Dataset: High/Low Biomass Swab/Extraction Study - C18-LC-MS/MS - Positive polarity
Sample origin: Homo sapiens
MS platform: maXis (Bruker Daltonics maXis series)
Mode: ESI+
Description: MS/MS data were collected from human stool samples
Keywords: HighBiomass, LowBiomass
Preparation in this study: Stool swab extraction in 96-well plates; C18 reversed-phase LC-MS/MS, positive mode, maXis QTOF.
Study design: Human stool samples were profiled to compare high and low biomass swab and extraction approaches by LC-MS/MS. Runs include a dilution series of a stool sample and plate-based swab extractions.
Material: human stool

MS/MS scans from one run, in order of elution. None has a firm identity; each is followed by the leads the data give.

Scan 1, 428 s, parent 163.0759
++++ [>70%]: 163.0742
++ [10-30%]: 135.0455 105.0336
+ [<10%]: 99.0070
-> Ion C10H11O2+, likely [M+H]+ of C10H10O2; structure open. (p = 0.79).
Annotated peaks: 105.0336: C7H5O+ (C3H6O lost) | 135.0455: C8H7O2+ (C2H4 lost) | 163.0742: C10H11O2+ precursor
Ranked candidates for C10H10O2 [M+H]+: Benzoylacetone, CC(=O)CC(=O)c1ccccc1: 0.13 | Allyl benzoate, C=CCOC(=O)c1ccccc1: 0.13 | 2-ethoxy-4-ethynylphenol, C#Cc1ccc(O)c(OCC)c1: 0.08 | something else: 0.66

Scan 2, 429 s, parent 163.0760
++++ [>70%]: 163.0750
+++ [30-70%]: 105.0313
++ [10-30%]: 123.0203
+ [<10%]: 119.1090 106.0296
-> Best ion formula, uncertain: C10H11O2+. A better scan would help confirm this.

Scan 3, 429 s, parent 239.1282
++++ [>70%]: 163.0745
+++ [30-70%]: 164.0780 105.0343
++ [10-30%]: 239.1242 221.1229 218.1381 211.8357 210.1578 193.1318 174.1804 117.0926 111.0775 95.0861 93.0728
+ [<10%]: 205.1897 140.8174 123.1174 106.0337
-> Ion C13H19O4+, likely [M+H]+ of C13H18O4; structure open. A better scan would help confirm this. (p = 0.77).
Annotated peaks: 95.0861: C7H11+ | 105.0343: C7H5O+ | 117.0926: C6H13O2+ | 123.1174: C9H15+ | 163.0745: C10H11O2+ (C3H8O2 lost)
Ranked candidates for C13H18O4 [M+H]+: 1-(2-hydroxypropoxy)propan-2-yl benzoate, CC(O)COCC(C)OC(=O)c1ccccc1: 0.28 | 1-(1-hydroxypropan-2-yloxy)propan-2-yl benzoate, CC(CO)OCC(C)OC(=O)c1ccccc1: 0.06 | something else: 0.66

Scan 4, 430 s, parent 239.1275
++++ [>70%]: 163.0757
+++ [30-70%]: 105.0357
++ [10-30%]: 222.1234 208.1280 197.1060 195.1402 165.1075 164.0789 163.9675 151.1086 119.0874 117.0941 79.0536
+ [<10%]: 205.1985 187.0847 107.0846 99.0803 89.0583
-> Ion formula C13H19O4+; adduct and structure open. A better scan would help confirm this. Some main peaks are unassigned, so the spectrum may be mixed.

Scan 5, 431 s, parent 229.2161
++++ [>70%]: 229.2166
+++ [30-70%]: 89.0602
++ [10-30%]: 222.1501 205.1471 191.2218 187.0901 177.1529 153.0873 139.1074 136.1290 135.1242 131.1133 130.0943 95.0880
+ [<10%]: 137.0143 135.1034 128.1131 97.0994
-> Ion C14H29O2+, likely [M+H]+ of C14H28O2; structure open. Some main peaks are unassigned, so the spectrum may be mixed.

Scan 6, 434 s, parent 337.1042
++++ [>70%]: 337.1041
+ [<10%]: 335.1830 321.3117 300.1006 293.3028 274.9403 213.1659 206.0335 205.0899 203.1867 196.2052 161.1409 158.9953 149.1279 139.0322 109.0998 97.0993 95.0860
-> Ion formula C18H18NaO5+; adduct and structure open. This ion alone may not settle the call.

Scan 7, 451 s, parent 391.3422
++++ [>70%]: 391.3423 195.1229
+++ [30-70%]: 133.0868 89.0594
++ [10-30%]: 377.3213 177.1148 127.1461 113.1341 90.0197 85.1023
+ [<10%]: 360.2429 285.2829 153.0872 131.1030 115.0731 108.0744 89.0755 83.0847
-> Ion C22H47O5+, likely [M+H]+ of C22H46O5; structure open. (p = 0.77).
Annotated peaks: 83.0847: C6H11+ | 85.1023: C6H13+ | 195.1229: C8H19O5+ | 391.3423: C22H47O5+ precursor
Ranked candidates for C22H46O5 [M+H]+: 2-[2-[2-(2-tetradecoxyethoxy)ethoxy]ethoxy]ethanol, CCCCCCCCCCCCCCOCCOCCOCCOCCO: 0.38 | 1-[2-[2-[2-(2-hexoxyethoxy)ethoxy]ethoxy]ethoxy]octane, CCCCCCCCOCCOCCOCCOCCOCCCCCC: 0.08 | 1-[2-[2-[2-(2-heptoxyethoxy)ethoxy]ethoxy]ethoxy]heptane, CCCCCCCOCCOCCOCCOCCOCCCCCCC: 0.07 | 2-[2-[2-(2-tetradecan-6-yloxyethoxy)ethoxy]ethoxy]ethanol, CCCCCCCCC(CCCCC)OCCOCCOCCOCCO: 0.05 | 2-[2-[2-(2-tetradecan-7-yloxyethoxy)ethoxy]ethoxy]ethanol, CCCCCCCC(CCCCCC)OCCOCCOCCOCCO: 0.04 | something else: 0.38

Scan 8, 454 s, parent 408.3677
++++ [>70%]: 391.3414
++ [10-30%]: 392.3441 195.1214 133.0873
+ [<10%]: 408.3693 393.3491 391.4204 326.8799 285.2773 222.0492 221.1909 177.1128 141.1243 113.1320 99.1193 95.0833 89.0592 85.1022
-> [M+NH4]+ of C22H46O5; a weak lead is 2-[2-[2-(2-tetradecoxyethoxy)ethoxy]ethoxy]ethanol, CCCCCCCCCCCCCCOCCOCCOCCOCCO or something close to it. (p = 0.58).
Annotated peaks: 85.1022: C6H13+ | 113.1320: C8H17+ | 195.1214: C8H19O5+ | 391.3414: C22H47O5+ (NH3 lost) | 408.3693: C22H50NO5+ precursor
Ranked candidates for C22H46O5 [M+NH4]+: 2-[2-[2-(2-tetradecoxyethoxy)ethoxy]ethoxy]ethanol, CCCCCCCCCCCCCCOCCOCCOCCOCCO: 0.58 | something else: 0.42
